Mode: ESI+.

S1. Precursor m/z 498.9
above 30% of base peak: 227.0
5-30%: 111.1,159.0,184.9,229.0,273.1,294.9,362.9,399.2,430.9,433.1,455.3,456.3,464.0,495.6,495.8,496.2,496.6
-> Reads as inorganic or metal-containing ion. This scan alone may not settle the call. Confidence 0.75. tR 706 s.

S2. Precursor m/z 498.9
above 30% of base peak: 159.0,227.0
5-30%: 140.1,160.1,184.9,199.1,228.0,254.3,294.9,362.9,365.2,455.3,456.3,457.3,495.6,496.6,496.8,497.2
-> Reads as inorganic or metal-containing ion. This scan alone may not settle the call. Confidence 0.67. tR 672 s.

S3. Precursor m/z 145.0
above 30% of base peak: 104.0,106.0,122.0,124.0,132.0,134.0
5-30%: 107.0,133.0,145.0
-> Reads as inorganic or metal-containing ion. Confidence 0.80. tR 748 s.

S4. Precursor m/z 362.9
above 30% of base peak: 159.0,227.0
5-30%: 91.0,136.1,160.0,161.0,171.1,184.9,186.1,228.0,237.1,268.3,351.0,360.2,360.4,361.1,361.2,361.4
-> Reads as inorganic or metal-containing ion. Confidence 0.80. tR 657 s.

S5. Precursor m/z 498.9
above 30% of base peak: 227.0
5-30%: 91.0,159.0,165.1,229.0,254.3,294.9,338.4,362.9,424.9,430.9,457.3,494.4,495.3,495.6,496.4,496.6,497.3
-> Reads as inorganic or metal-containing ion. This scan alone may not settle the call. Confidence 0.74. tR 707 s.

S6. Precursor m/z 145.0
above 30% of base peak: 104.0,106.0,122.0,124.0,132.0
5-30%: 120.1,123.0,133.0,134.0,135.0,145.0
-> Reads as inorganic or metal-containing ion. Confidence 0.80. tR 674 s.

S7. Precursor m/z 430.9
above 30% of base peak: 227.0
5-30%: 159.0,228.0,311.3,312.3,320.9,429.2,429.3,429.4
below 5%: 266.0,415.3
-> Reads as inorganic or metal-containing ion. Confidence 0.80. tR 702 s.

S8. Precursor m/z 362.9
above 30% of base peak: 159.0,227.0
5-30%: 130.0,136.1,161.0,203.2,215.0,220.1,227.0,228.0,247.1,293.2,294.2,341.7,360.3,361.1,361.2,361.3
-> Reads as inorganic or metal-containing ion. Confidence 0.80. tR 718 s.

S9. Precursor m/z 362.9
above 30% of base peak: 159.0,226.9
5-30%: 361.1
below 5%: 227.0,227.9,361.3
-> Reads as inorganic or metal-containing ion. Confidence 0.80. tR 751 s.

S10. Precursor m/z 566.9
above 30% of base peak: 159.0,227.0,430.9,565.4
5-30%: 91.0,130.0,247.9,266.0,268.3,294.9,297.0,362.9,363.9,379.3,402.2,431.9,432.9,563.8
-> Reads as inorganic or metal-containing ion. This scan alone may not settle the call. Confidence 0.63. tR 665 s.

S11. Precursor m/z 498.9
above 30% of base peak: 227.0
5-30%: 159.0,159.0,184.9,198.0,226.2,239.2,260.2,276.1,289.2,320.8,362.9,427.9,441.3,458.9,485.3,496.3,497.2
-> Reads as inorganic or metal-containing ion. This scan alone may not settle the call. Confidence 0.64. tR 640 s.

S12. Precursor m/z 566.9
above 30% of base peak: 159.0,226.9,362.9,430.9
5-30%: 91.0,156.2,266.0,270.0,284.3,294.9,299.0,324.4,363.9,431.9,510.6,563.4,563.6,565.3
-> Reads as inorganic or metal-containing ion. Confidence 0.80. tR 727 s.

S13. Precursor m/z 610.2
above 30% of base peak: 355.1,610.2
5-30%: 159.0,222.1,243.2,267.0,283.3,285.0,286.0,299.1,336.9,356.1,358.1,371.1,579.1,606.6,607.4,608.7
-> Best ion formula, uncertain: C27H32NO15+. This scan alone may not settle the call. Confidence 0.66. tR 680 s.

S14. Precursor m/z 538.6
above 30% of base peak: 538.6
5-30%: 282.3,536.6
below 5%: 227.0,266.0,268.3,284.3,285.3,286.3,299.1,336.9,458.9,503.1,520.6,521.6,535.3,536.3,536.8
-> Best ion formula, uncertain: C36H74NO+. The selected precursor is its M+2 isotope peak. Confidence 0.53. tR 731 s.

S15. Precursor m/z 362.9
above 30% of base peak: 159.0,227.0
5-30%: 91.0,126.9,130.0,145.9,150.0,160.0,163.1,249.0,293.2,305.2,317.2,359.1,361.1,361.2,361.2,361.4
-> Reads as inorganic or metal-containing ion. Confidence 0.80. tR 687 s.

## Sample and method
Source: Cyanobacteria
Instrument: maXis
Preparation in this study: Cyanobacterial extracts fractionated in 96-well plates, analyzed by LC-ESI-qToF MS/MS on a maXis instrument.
Method: LC-ESI-qToF MS/MS, maXis
Data set: Cyanobacteria
